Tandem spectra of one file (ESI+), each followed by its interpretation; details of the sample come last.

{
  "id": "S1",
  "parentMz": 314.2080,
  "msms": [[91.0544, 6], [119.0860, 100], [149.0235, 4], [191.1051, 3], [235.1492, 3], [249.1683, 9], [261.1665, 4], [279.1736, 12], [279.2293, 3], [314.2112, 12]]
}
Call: C20H28NO2+; most likely C20H24O2 as [M+NH4]+. No structure assigned. Confidence 0.79. Retention 1.3 min.
Peak assignments: m/z 314.2112 C20H28NO2+ precursor; m/z 279.1736 C20H23O+ loss of H2O + NH3; m/z 119.0860 C9H11+; m/z 91.0544 C7H7+

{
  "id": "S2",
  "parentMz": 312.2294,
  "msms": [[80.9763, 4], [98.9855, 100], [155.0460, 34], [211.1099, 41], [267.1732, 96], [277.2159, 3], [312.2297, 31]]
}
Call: C14H35NO4P+; most likely C14H31O4P as [M+NH4]+. No structure assigned. Confidence 0.71. Retention 1.1 min.
Peak assignments: m/z 312.2297 C14H35NO4P+ precursor; m/z 267.1732 C12H28O4P+ loss of C2H7N; m/z 211.1099 C8H20O4P+; m/z 98.9855 H4O4P+
Structure candidates for C14H31O4P [M+NH4]+, most likely first: dibutyl hexyl phosphate, CCCCCCOP(=O)(OCCCC)OCCCC 11%; butyl ethyl octyl phosphate, CCCCCCCCOP(=O)(OCC)OCCCC 4%; not listed 85%

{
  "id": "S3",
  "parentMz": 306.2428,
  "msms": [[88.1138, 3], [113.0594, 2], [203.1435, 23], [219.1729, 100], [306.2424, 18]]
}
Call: Ion formula C19H32NO2+; adduct and structure open. This scan alone may not settle the call. Retention 1.2 min.

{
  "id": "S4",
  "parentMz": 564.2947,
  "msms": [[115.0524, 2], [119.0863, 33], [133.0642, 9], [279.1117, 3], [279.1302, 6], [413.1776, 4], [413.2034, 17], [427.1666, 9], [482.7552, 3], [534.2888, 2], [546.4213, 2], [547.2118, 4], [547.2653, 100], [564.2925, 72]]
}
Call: Fragments with one fitting formula: 119.0863 C9H11+. Retention 1.5 min.

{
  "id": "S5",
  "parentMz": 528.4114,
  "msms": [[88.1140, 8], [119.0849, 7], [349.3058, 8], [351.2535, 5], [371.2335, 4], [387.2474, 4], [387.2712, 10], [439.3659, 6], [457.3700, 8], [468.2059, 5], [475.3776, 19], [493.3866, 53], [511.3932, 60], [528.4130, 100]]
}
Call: Best ion formula, uncertain: C26H58NO9+. This scan alone may not settle the call. Retention 1.2 min.

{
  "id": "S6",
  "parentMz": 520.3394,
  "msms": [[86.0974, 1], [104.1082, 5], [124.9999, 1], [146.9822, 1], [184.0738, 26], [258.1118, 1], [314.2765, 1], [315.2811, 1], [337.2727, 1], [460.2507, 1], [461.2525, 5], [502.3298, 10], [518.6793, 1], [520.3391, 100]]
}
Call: A weak lead: LPC 18:2, C26H50NO7P, [M+H]+. Confidence 0.57. Retention 1.4 min.
Peak assignments: m/z 520.3391 C26H51NO7P+ precursor; m/z 502.3298 C26H49NO6P+ loss of H2O; m/z 184.0738 C5H15NO4P+; m/z 124.9999 C2H6O4P+; m/z 104.1082 C5H14NO+; m/z 86.0974 C5H12N+

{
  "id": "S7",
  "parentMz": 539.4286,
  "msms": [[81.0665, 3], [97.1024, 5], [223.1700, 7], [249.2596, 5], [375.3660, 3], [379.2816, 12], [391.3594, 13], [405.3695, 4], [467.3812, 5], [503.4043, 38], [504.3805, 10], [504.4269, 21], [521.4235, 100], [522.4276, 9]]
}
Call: Losses from the precursor: H2O to 521.4235. Fragments with one fitting formula: 97.1024 C7H13+. Retention 1.5 min.

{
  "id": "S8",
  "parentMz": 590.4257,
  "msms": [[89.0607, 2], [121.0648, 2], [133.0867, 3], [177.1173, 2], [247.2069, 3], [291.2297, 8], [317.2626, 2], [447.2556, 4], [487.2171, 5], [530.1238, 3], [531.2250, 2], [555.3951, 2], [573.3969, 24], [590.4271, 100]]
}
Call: Fragments with one fitting formula: 133.0867 C6H13O3+, 89.0607 C4H9O2+. Retention 1.5 min.

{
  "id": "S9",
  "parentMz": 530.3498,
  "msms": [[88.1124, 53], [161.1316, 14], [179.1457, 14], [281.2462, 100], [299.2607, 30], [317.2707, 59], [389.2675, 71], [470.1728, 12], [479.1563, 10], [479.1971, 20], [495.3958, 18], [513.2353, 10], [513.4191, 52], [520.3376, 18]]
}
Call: Fragments with one fitting formula: 88.1124 C5H14N+. Retention 1.2 min.

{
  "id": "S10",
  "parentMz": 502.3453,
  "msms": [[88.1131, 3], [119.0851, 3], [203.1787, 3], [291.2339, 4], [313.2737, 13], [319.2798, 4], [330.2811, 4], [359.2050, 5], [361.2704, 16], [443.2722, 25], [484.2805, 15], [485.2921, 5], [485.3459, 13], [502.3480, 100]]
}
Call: Losses from the precursor: C3H9N to 443.2722. Fragments with one fitting formula: 88.1131 C5H14N+. Retention 1.4 min.

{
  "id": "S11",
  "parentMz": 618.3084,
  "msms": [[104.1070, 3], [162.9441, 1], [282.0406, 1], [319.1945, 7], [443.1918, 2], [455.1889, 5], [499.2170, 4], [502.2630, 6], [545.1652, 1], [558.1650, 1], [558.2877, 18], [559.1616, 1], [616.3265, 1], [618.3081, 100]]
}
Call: Ranked ion formulas (unconfirmed): C33H48NO8S+ (77% of fragment height). Losses from the precursor: C2H4O2 to 558.2877. Fragments with one fitting formula: 104.1070 C5H14NO+. Commonly read as 104.1070 (choline), though other structures fit. Retention 1.3 min.

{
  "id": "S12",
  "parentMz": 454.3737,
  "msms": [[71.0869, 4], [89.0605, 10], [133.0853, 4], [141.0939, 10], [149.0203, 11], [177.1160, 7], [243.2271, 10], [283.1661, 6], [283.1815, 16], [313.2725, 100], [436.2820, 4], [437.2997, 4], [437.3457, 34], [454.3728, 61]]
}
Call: Ion formula C23H52NO7+; adduct and structure open. This scan alone may not settle the call. Retention 1.4 min.

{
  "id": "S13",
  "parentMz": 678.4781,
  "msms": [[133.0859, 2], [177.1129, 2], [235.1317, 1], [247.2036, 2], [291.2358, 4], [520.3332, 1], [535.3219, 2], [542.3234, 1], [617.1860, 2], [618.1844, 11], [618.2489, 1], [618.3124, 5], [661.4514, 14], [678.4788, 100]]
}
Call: Ion formula C35H68NO11+; adduct and structure open. This scan alone may not settle the call. Retention 1.3 min.

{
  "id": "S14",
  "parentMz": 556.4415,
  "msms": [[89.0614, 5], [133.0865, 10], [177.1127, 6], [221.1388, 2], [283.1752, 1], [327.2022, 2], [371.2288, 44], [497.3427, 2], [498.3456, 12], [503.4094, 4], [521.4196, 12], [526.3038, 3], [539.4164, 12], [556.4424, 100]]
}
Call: [M+NH4]+ of C28H58O9; a weak lead is Octaethylene glycol monododecyl ether, CCCCCCCCCCCCOCCOCCOCCOCCOCCOCCOCCOCCO or something close to it. Likely class: Organooxygen compounds. Confidence 0.60. Retention 1.6 min.
Peak assignments: m/z 556.4424 C28H62NO9+ precursor; m/z 539.4164 C28H59O9+ loss of NH3; m/z 371.2288 C16H35O9+; m/z 327.2022 C14H31O8+; m/z 177.1127 C8H17O4+; m/z 133.0865 C6H13O3+
Structure candidates for C28H58O9 [M+NH4]+, most likely first: Octaethylene glycol monododecyl ether, CCCCCCCCCCCCOCCOCCOCCOCCOCCOCCOCCOCCO 60%; CCCCCCCCCCC(C)OCCOCCOCCOCCOCCOCCOCCOCCO (in silico) 3%; not listed 37%

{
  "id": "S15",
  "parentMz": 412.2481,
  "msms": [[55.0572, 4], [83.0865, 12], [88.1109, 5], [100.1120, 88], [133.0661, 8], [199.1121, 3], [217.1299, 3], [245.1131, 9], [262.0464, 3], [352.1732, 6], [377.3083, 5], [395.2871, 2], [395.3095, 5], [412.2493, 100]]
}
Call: Fragments with one fitting formula: 100.1120 C6H14N+, 83.0865 C6H11+. Retention 1.1 min.

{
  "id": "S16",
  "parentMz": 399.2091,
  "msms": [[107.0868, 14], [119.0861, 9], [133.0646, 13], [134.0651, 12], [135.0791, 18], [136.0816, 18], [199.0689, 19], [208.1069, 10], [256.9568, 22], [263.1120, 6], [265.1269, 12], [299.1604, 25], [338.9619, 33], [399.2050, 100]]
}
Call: Fragments with one fitting formula: 119.0861 C9H11+, 107.0868 C8H11+. Retention 1.2 min.

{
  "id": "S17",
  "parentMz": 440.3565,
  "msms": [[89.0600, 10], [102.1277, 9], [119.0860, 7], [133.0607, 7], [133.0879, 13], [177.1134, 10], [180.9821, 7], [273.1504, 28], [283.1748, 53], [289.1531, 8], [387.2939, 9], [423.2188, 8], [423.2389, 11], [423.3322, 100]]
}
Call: Losses from the precursor: NH3 to 423.3322. Fragments with one fitting formula: 119.0860 C9H11+, 102.1277 C6H16N+, 89.0600 C4H9O2+. Retention 1.1 min.

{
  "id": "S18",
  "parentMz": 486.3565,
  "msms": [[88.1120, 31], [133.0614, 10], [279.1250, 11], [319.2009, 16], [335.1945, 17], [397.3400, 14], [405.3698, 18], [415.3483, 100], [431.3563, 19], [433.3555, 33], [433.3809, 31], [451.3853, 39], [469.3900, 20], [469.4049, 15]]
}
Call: Best ion formula, uncertain: C30H48NO4+. This ion alone may not settle the call. Retention 1.2 min.

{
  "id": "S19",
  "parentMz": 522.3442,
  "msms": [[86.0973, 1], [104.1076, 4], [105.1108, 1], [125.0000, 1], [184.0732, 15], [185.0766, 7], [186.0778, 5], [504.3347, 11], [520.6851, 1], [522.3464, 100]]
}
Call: Losses from the precursor: H2O to 504.3347. Fragments with one fitting formula: 104.1076 C5H14NO+, 86.0973 C5H12N+. Commonly read as 104.1076 (choline), though other structures fit. Retention 1.3 min.

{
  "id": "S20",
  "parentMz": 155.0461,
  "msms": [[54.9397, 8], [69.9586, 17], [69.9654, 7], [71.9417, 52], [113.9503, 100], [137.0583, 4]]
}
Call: Reads as inorganic or metal-containing ion. Confidence 0.80. Retention 1.1 min.

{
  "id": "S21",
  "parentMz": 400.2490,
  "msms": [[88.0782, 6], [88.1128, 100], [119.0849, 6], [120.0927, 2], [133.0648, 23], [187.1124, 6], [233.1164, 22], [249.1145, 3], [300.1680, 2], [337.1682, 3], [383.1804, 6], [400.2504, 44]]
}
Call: Ranked ion formulas (unconfirmed): C24H34NO4+ (71% of fragment height). Fragments with one fitting formula: 88.1128 C5H14N+. Retention 1.1 min.

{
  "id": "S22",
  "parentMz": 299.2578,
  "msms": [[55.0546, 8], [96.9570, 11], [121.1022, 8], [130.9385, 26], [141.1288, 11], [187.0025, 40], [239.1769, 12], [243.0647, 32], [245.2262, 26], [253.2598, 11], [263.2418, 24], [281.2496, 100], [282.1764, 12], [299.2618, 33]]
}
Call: Ion formula C18H35O3+; adduct and structure open. This scan alone may not settle the call. Retention 1.0 min.

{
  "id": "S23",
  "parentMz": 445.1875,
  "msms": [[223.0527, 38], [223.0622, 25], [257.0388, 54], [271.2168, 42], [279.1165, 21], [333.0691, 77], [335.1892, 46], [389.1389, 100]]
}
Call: Ranked ion formulas (unconfirmed): C23H30N2O5P+ (84% of fragment height). Retention 1.6 min.

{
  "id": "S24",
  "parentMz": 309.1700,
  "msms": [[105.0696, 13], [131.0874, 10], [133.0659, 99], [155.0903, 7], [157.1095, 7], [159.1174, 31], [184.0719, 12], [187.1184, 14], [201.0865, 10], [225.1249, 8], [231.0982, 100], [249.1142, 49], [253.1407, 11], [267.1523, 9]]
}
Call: Best ion formula, uncertain: C17H25O5+. This scan alone may not settle the call. Confidence 0.72. Retention 1.2 min.
Peak assignments: m/z 249.1142 C14H17O4+ loss of C3H8O; m/z 159.1174 C12H15+; m/z 133.0659 C9H9O+; m/z 105.0696 C8H9+

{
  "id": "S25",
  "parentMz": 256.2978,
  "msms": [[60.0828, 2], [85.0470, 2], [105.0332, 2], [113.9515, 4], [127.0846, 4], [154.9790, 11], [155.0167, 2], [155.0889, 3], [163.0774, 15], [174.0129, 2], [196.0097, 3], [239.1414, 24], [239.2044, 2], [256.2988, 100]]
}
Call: Best ion formula, uncertain: C17H38N+. This scan alone may not settle the call. Retention 1.1 min.

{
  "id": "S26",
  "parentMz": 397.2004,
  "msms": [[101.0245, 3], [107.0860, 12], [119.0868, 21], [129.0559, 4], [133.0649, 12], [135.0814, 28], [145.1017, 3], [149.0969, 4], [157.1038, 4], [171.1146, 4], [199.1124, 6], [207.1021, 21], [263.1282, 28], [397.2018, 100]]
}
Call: Best ion formula, uncertain: C24H29O5+. Confidence 0.58. Retention 1.1 min.
Peak assignments: m/z 397.2018 C24H29O5+ precursor; m/z 263.1282 C15H19O4+; m/z 207.1021 C12H15O3+; m/z 199.1124 C14H15O+; m/z 149.0969 C10H13O+; m/z 145.1017 C11H13+; m/z 135.0814 C9H11O+; m/z 133.0649 C9H9O+; m/z 129.0559 C6H9O3+; m/z 119.0868 C9H11+; m/z 107.0860 C8H11+; m/z 101.0245 C4H5O3+
Structure candidates for C24H30O6 [M+H-H2O]+, most likely first: Dimethyldibenzylidene sorbitol, Cc1ccc(C2OC3COC(c4ccc(C)c(C)c4)OC3C(C(O)CO)O2)cc1C 10%; Cc1cc(C)cc(C2OC3COC(c4cc(C)cc(C)c4)OC3C(C(O)CO)O2)c1 3%; not listed 87%

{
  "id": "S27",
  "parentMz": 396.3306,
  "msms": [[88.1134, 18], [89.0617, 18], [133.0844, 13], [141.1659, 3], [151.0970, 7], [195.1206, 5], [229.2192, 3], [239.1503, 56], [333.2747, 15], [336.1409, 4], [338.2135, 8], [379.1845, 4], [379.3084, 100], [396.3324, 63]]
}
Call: C20H46NO6+; most likely C20H42O6 as [M+NH4]+. No structure assigned. This scan alone may not settle the call. Confidence 0.90. Retention 1.1 min.
Peak assignments: m/z 396.3324 C20H46NO6+ precursor; m/z 379.3084 C20H43O6+ loss of NH3; m/z 239.1503 C10H23O6+; m/z 151.0970 C6H15O4+
Structure candidates for C20H42O6 [M+NH4]+, most likely first: 2-[2-[2-[2-(2-decoxyethoxy)ethoxy]ethoxy]ethoxy]ethanol, CCCCCCCCCCOCCOCCOCCOCCOCCO 48%; CC(C)CCCCCCCOCCOCCOCCOCCOCCO 7%; CCCCCCC(C)CCOCCOCCOCCOCCOCCO 4%; CC(C)CCCC(C)CCOCCOCCOCCOCCOCCO 3%; CCCCCCCC(C)COCCOCCOCCOCCOCCO 3%; not listed 35%

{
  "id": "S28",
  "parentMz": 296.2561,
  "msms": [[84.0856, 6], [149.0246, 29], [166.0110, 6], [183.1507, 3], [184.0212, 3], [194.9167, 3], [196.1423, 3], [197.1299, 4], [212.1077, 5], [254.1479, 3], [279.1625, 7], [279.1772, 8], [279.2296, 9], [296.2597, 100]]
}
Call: Ion formula C18H34NO2+; adduct and structure open. This scan alone may not settle the call. Retention 1.4 min.

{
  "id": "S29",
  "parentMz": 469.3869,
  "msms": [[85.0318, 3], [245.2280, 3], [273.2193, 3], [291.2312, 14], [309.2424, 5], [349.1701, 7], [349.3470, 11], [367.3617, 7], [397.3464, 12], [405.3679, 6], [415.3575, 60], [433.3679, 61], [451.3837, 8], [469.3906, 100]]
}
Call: C28H53O5+; most likely C28H52O5 as [M+H]+. No structure assigned. Confidence 0.86. Retention 1.5 min.
Peak assignments: m/z 469.3906 C28H53O5+ precursor; m/z 433.3679 C28H49O3+ loss of 2 H2O; m/z 415.3575 C28H47O2+ loss of 3 H2O; m/z 397.3464 C28H45O+ loss of H8O4; m/z 349.3470 C24H45O+; m/z 309.2424 C19H33O3+; m/z 245.2280 C18H29+

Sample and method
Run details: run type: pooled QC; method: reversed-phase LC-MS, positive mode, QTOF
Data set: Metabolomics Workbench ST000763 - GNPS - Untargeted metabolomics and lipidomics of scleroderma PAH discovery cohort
